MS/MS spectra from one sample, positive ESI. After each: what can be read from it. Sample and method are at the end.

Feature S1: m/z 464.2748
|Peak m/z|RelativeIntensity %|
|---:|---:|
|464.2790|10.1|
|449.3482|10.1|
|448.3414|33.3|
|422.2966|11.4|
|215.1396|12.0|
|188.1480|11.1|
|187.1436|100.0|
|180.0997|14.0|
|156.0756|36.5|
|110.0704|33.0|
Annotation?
No confident match or formula. Observed at 4.1 min.

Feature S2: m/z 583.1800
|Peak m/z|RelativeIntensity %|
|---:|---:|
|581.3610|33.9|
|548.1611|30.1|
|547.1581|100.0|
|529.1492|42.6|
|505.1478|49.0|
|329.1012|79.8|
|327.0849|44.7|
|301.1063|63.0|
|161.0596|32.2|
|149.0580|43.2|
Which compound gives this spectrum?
Mass differences fit 2 H2O to 547.1581, 3 H2O to 529.1492. Observed at 4.4 min.

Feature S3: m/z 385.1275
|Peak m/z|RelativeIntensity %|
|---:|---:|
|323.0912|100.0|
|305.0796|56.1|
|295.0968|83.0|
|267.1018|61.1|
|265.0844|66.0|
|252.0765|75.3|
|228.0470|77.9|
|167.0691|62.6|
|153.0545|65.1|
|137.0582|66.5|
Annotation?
Reads as calcium adduct ion (CaC18H26O5Na+). Estimated probability 0.63. Observed at 4.5 min.

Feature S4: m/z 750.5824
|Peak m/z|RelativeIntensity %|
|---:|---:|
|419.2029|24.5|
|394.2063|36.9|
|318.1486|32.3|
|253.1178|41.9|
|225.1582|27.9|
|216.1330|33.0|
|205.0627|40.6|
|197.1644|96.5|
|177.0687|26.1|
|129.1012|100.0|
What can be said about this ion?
Not annotated. Observed at 4.0 min.

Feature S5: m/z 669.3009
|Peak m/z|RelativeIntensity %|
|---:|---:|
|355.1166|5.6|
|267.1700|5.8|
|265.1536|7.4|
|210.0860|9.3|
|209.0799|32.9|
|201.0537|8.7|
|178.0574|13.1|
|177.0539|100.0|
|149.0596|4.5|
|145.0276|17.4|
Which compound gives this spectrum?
Tentative composition C35H45N2O11+. Estimated probability 0.78. Observed at 4.0 min.
Peak formulas, by exact mass: 145.0276 = C9H5O2+; 149.0596 = C9H9O2+; 177.0539 = C10H9O3+; 201.0537 = C12H9O3+; 209.0799 = C11H13O4+; 265.1536 = C14H21N2O3+; 267.1700 = C14H23N2O3+; 355.1166 = C20H19O6+

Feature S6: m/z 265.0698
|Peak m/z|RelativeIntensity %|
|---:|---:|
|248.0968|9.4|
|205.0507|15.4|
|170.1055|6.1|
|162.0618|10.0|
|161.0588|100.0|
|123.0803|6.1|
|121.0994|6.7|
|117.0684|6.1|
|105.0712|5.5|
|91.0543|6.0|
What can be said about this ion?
Tentative composition C13H13O6+. Estimated probability 0.87. Observed at 4.2 min.
Candidates for C13H12O6 [M+H]+, with the chance of each: dimethyl 1-oxo-4H-isochromene-3,3-dicarboxylate, COC(=O)C1(C(=O)OC)Cc2ccccc2C(=O)O1 13%; not listed 87%
Peak formulas, by exact mass: 91.0543 = C7H7+; 117.0684 = C9H9+; 161.0588 = C10H9O2+

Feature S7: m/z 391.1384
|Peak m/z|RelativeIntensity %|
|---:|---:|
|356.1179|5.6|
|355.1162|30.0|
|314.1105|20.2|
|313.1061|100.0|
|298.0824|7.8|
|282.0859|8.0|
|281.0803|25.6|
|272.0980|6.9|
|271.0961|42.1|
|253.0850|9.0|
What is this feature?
Ion C20H23O8+, likely [M+H]+ of C20H22O8; structure open. Estimated probability 0.85. Observed at 4.0 min.
Candidates for C20H22O8 [M+H]+, with the chance of each: COc1cc(CCC(=O)O)cc(-c2cc(CCC(=O)O)cc(OC)c2O)c1O 30%; COc1ccc(-c2c(CCC(=O)O)cc(OC)c(OC)c2OC)c(C(=O)O)c1 4%; not listed 66%
Peak formulas, by exact mass: 253.0850 = C16H13O3+; 271.0961 = C16H15O4+; 281.0803 = C17H13O4+; 313.1061 = C18H17O5+ (loss of C2H6O3); 355.1162 = C20H19O6+ (loss of 2 H2O)

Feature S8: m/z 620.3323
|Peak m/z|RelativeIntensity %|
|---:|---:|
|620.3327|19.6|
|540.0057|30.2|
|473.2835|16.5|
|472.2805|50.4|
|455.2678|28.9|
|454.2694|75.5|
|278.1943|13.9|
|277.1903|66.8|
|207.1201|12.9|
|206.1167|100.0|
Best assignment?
Tentative composition C30H46N5O9+. This ion alone may not settle the call. Estimated probability 0.60. Observed at 4.4 min.
Peak formulas, by exact mass: 206.1167 = C12H16NO2+; 277.1903 = C16H25N2O2+; 455.2678 = C18H39N4O9+; 472.2805 = C26H38N3O5+; 620.3327 = precursor

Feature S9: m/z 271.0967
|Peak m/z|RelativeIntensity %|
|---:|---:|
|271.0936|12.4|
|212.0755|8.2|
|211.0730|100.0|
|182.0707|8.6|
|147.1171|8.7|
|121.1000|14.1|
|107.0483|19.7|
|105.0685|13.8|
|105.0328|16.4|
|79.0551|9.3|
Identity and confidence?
Ion C16H15O4+, likely [M+H]+ of C16H14O4; structure open. Estimated probability 0.76. Observed at 4.3 min.
Peak formulas, by exact mass: 79.0551 = C6H7+; 105.0328 = C7H5O+; 105.0685 = C8H9+; 107.0483 = C7H7O+; 211.0730 = C14H11O2+ (loss of C2H4O2); 271.0936 = precursor

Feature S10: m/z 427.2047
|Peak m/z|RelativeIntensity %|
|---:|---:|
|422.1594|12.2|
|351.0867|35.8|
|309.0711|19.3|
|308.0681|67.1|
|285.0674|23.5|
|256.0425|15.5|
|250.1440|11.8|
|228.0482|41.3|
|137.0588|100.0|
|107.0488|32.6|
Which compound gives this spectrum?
No confident match or formula. Observed at 4.8 min.

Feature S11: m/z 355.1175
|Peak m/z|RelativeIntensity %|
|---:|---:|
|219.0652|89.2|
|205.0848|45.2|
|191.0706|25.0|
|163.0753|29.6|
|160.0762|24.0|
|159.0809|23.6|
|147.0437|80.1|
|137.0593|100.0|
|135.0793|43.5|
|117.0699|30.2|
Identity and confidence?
By mass alone: 117.0699 C9H9+. Observed at 3.9 min.

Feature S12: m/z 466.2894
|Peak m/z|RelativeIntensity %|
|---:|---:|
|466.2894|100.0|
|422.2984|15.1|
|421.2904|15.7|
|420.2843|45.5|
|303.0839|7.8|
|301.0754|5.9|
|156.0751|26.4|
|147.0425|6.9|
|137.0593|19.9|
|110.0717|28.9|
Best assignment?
Mass differences fit CO2 to 422.2984, CH2O2 to 420.2843. Candidate ion formulas, none certain: C24H40N3O6+ 0.45. Observed at 4.3 min.

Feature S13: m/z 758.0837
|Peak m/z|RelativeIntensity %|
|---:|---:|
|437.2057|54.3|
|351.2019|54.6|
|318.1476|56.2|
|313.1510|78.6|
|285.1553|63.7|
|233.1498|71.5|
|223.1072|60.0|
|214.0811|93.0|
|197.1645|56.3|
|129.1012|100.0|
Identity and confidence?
Unknown. Observed at 4.0 min.

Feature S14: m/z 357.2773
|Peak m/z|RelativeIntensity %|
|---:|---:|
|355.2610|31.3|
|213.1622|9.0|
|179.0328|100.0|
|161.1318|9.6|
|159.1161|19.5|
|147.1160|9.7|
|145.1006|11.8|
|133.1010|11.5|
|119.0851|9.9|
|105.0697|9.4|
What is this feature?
Tentative composition C24H37O2+. Some main peaks are unassigned, so the spectrum may be mixed. Observed at 5.1 min.

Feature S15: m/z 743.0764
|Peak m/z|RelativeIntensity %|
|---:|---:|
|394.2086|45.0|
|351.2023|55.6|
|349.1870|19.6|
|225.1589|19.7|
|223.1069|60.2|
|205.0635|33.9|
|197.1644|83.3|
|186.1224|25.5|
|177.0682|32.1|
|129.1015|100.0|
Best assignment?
Not annotated. Observed at 4.0 min.

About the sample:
Source: Mus musculus
Mass spectrometer: maXis
Preparation in this study: Fecal samples extracted with methanol; C18 reversed-phase UHPLC, Bruker maXis Impact, positive polarity LC-MS/MS.
Sample: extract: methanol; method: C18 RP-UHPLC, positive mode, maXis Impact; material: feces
Project: SEED Mouse Fecal
Keywords: mouse, fecal, SEED
Repository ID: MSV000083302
